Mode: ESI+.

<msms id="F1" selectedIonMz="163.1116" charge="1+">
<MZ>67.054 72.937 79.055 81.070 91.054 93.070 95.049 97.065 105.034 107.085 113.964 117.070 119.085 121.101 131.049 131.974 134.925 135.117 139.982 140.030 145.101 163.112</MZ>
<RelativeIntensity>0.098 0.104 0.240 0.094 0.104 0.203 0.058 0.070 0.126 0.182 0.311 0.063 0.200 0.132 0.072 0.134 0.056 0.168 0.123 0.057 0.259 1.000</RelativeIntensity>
<ion>"C5H7+" "" "C6H7+" "C6H9+" "C7H7+" "C7H9+" "C6H7O+" "C6H9O+" "C7H5O+" "C8H11+" "" "C9H9+" "C9H11+" "C9H13+" "" "" "" "C10H15+" "" "" "C11H13+" "C11H15O+ (precursor)"</ion>
</msms>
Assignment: Ion formula C11H15O+; adduct and structure open. Confidence 1.00. Observed at 246 s.

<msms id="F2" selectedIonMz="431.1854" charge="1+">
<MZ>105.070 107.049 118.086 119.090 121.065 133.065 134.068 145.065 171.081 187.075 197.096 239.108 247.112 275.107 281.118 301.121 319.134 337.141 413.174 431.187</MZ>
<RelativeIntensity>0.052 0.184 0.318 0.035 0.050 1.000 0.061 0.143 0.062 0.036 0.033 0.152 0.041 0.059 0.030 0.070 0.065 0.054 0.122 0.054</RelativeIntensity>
<ion>"C8H9+" "C7H7O+" "" "" "C8H9O+" "C9H9O+" "" "C10H9O+" "C12H11O+" "" "" "C16H15O2+" "C18H15O+" "C19H15O2+" "" "" "C21H19O3+" "" "C27H25O4+" "C27H27O5+ (precursor)"</ion>
</msms>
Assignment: Ion formula C27H27O5+; adduct and structure open. A better scan would help confirm this. Confidence 0.92. Observed at 247 s.

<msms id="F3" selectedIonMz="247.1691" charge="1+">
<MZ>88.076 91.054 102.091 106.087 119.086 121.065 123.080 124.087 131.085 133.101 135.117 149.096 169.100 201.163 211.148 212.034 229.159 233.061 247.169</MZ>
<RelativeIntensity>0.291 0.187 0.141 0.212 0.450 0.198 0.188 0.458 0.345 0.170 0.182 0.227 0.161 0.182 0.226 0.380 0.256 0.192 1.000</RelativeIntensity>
<ion>"" "C7H7+" "" "" "C9H11+" "C8H9O+" "C8H11O+" "" "C10H11+" "C10H13+" "C10H15+" "C10H13O+" "C13H13+" "C15H21+" "C16H19+" "" "C16H21O+" "" "C16H23O2+ (precursor)"</ion>
</msms>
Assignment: Ion formula C16H23O2+; adduct and structure open. Confidence 0.94. Observed at 255 s.

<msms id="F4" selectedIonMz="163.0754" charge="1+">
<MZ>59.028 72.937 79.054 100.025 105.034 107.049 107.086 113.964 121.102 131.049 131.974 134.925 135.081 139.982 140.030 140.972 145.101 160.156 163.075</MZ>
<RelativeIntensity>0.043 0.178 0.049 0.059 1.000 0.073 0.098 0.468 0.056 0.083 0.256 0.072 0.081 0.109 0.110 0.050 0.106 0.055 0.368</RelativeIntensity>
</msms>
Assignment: Ion formula C10H11O2+; adduct and structure open. Observed at 258 s.

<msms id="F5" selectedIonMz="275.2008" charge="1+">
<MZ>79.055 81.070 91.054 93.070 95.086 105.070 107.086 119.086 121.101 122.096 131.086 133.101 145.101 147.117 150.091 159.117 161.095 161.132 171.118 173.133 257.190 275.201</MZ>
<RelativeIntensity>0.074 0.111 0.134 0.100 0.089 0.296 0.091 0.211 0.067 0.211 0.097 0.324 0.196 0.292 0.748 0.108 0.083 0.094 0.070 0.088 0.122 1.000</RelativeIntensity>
<ion>"C6H7+" "C6H9+" "C7H7+" "C7H9+" "C7H11+" "C8H9+" "C8H11+" "C9H11+" "C9H13+" "" "C10H11+" "C10H13+" "C11H13+" "C11H15+" "" "C12H15+" "C11H13O+" "C12H17+" "C13H15+" "C13H17+" "C18H25O+" "C18H27O2+ (precursor)"</ion>
</msms>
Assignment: Ion formula C18H27O2+; adduct and structure open. Confidence 1.00. Observed at 261 s.

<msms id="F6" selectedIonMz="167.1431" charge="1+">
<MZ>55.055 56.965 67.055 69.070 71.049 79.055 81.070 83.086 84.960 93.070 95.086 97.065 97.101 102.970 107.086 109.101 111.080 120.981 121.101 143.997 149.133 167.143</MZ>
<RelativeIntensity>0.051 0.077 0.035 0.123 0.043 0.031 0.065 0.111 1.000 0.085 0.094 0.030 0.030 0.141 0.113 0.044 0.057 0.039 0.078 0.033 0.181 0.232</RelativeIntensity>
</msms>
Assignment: Ion formula C11H19O+; adduct and structure open. Some main peaks are unassigned, so the spectrum may be mixed. Observed at 262 s.

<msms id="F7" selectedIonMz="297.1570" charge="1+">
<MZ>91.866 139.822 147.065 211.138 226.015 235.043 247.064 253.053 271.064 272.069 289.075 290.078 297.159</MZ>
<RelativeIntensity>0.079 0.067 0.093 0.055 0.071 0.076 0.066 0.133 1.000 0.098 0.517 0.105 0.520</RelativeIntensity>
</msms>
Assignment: Likely magnesium adduct ion: MgC9H27N3O4S+. Confidence 0.55. Observed at 262 s.

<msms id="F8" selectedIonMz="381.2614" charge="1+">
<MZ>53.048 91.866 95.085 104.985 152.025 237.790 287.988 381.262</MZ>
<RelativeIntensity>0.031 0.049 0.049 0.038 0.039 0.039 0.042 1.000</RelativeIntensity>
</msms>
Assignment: Best ion formula, uncertain: C20H38NaO5+. A better scan would help confirm this. Observed at 267 s.

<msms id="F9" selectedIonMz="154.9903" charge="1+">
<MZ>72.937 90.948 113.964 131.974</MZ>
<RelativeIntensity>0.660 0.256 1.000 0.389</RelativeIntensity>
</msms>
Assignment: Reads as inorganic or metal-containing ion. Confidence 0.80. Observed at 267 s.

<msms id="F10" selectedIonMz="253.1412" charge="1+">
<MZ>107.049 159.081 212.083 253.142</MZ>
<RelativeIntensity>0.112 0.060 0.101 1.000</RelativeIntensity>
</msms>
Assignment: Best ion formula, uncertain: C12H22NaO4+. A better scan would help confirm this. Observed at 269 s.

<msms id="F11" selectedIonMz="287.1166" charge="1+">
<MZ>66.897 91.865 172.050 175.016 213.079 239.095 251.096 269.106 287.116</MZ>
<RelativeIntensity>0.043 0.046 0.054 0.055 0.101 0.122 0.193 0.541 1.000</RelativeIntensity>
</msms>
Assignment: Reads as metal adduct ion. Confidence 0.66. Observed at 269 s.

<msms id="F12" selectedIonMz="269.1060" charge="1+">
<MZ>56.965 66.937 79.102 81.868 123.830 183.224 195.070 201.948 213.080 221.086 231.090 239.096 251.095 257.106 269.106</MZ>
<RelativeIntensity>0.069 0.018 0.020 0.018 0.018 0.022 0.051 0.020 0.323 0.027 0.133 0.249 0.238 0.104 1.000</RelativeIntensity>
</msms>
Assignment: Reads as metal adduct ion. Confidence 0.94. Observed at 270 s.

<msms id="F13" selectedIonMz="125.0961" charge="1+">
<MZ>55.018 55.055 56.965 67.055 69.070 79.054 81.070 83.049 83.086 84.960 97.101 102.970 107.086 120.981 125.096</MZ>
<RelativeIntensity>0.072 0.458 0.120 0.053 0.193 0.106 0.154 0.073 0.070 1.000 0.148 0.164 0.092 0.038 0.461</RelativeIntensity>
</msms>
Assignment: Ion C8H13O+, likely [M+H]+ of C8H12O; structure open. Observed at 271 s.

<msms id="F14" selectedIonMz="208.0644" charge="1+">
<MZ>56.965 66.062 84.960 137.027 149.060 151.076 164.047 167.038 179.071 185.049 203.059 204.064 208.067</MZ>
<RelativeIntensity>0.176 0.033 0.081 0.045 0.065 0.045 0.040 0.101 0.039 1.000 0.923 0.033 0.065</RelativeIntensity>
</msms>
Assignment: Likely calcium adduct ion: CaC9H14NO2+. Confidence 0.76. Observed at 272 s.

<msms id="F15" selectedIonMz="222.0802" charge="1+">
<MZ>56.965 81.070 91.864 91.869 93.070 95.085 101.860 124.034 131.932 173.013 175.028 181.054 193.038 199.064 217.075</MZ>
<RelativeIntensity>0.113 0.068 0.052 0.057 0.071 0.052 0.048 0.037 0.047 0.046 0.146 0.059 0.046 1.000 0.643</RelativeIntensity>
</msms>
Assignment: Likely calcium adduct ion: CaC10H16NO2+. Confidence 0.53. Observed at 272 s.

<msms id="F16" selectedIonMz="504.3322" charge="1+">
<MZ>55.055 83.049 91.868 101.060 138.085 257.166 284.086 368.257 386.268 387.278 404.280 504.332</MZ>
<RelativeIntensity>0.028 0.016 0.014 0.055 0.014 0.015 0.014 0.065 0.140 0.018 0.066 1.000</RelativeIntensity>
<ion>"C4H7+" "C5H7O+" "" "C5H9O2+" "" "" "" "" "" "C24H37NO3+•" "C24H38NO4+" "C29H46NO6+ (precursor)"</ion>
</msms>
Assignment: Ion C29H46NO6+, likely [M+H]+ of C29H45NO6; structure open. Confidence 0.75. Observed at 272 s.

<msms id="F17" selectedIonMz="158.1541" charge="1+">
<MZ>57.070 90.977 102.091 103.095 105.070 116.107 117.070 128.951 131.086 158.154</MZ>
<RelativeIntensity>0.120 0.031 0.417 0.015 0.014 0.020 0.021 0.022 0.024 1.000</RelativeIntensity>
<ion>"C4H9+" "" "C5H12NO+" "" "" "C6H14NO+" "" "" "" "C9H20NO+ (precursor)"</ion>
</msms>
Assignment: Ion C9H20NO+, likely [M+H]+ of C9H19NO; structure open. A better scan would help confirm this. Confidence 0.92. Observed at 274 s.
Chance of each structure for C9H19NO [M+H]+: 3-methyl-N-(2-methylpropyl)butanamide, CC(C)CNC(=O)CC(C)C: 0.04 | N,N-dibutylformamide, CCCCN(C=O)CCCC: 0.04 | N-(2-methylpropyl)pentanamide, CCCCC(=O)NCC(C)C: 0.04 | other: 0.88

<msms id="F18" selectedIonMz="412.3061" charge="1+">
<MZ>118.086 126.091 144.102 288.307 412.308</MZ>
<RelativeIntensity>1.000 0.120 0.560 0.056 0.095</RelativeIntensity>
<ion>"C5H12NO2+" "C7H12NO+" "C7H14NO2+" "" "C23H42NO5+ (precursor)"</ion>
</msms>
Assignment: Ion C23H42NO5+, likely [M+H]+ of C23H41NO5; structure open. A better scan would help confirm this. Confidence 0.78. Observed at 277 s.

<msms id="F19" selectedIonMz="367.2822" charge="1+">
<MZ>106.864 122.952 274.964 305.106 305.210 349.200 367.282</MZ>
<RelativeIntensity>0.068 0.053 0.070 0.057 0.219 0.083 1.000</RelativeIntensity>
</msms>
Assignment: Best ion formula, uncertain: C20H40NaO4+. A better scan would help confirm this. Observed at 280 s.

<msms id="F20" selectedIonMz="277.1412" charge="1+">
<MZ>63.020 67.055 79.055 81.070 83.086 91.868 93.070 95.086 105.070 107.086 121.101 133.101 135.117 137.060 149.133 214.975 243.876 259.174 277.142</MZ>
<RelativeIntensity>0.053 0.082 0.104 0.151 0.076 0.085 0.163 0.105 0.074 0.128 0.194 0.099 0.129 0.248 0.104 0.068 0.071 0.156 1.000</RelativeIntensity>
<ion>"" "C5H7+" "C6H7+" "C6H9+" "C6H11+" "" "C7H9+" "C7H11+" "C8H9+" "C8H11+" "C9H13+" "C10H13+" "C10H15+" "C8H9O2+" "C11H17+" "" "" "" "C14H22NaO4+ (precursor)"</ion>
</msms>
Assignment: Ion C14H22NaO4+, likely [M+Na]+ of C14H22O4; structure open. This ion alone may not settle the call. Confidence 0.85. Observed at 283 s.

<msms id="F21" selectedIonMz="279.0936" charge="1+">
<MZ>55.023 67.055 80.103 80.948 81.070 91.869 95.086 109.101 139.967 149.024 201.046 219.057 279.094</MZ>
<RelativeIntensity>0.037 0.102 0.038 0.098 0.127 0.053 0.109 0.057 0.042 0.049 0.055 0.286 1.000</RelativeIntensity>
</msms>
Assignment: Best ion formula, uncertain: C18H16OP+. A better scan would help confirm this. Observed at 285 s.

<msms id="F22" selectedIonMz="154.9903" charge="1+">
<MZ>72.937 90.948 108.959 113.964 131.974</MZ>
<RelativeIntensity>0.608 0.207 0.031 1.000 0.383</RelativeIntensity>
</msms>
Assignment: Reads as inorganic or metal-containing ion. Confidence 0.80. Observed at 301 s.

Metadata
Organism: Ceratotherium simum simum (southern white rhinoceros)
MS platform: Q Exactive
Preparation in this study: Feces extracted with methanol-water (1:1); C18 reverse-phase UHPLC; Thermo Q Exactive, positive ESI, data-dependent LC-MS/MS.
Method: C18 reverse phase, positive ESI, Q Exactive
Sex: female
Setting: zoo
Material: feces
Extract: methanol-water (1:1)
Health: healthy
Latitude and longitude as deposited: 32.88 N, 117.23 W
Title: SD Zoo - Rhino fecal samples 2019
Keywords: Rhino, fecal
Accession: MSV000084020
